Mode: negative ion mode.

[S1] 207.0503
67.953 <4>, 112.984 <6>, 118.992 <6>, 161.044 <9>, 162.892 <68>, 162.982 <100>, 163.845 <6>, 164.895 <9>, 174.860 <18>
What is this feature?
Reads as inorganic or metal-containing ion. (p = 0.80) The spectrum may be mixed. RT 8.5 min. CE 21.5.

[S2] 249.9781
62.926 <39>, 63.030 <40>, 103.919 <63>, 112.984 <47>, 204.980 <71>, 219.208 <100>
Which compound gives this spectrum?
Reads as inorganic or metal-containing ion. (p = 0.65) The spectrum may be mixed. RT 8.5 min. CE 21.5.

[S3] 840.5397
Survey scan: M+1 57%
71.087 <13> C5H11-, 71.091 <8>, 71.095 <5>, 83.071 <4>, 277.219 <7>, 279.233 <52> C18H31O2-, 293.212 <32> C18H29O3-, 295.228 <10> C18H31O3-, 307.226 <4>, 313.157 <3>, 530.068 <4>, 780.520 <100> C43H75NO9P- (C2H4O2 lost), 794.535 <5> C44H77NO9P- (CH2O2 lost)
Identity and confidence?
Likely formula C44H78NO9P ([M+HCOO]-, ion C45H79NO11P-). Class: Glycerophospholipids. (p = 0.96). RT 8.5 min. CE 21.5.

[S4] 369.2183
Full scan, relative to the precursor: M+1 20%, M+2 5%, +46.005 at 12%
71.082 <45>, 71.086 <63> C5H11-, 98.984 <25>, 175.933 <23>, 233.165 <93> C14H21N2O- (C8H8O2 lost), 295.182 <100> C19H23N2O- (C3H6O2 lost)
Which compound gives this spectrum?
Tentative composition C22H29N2O3-. This scan alone may not settle the call. (p = 0.74). RT 8.5 min. CE 21.5.

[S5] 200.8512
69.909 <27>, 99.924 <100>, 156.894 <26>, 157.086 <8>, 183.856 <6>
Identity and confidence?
Reads as inorganic or metal-containing ion. (p = 0.80) The spectrum may be mixed. RT 8.6 min. CE 21.5.

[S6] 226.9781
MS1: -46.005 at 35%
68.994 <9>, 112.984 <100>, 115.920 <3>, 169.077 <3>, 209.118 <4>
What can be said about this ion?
Reads as inorganic or metal-containing ion. This scan alone may not settle the call. (p = 0.78). RT 8.6 min. CE 21.5.

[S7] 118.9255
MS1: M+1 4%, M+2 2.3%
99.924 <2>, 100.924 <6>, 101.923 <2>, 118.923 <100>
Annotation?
Reads as inorganic or metal-containing ion. (p = 0.80). RT 8.6 min. CE 21.5.

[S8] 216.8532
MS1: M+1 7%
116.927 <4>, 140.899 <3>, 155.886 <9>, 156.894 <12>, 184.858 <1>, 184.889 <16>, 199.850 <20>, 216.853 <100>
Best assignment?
Reads as inorganic or metal-containing ion. (p = 0.80). RT 8.6 min. CE 21.5.

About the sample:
Organism: Solanum lycopersicum
MS platform: Thermo Q Exactive Plus Orbitrap
Treatment: control (no waterlogging)
Material: roots
Extract: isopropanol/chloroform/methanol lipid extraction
Method: C30 reversed phase, negative mode
Strain: Moneymaker
Sample: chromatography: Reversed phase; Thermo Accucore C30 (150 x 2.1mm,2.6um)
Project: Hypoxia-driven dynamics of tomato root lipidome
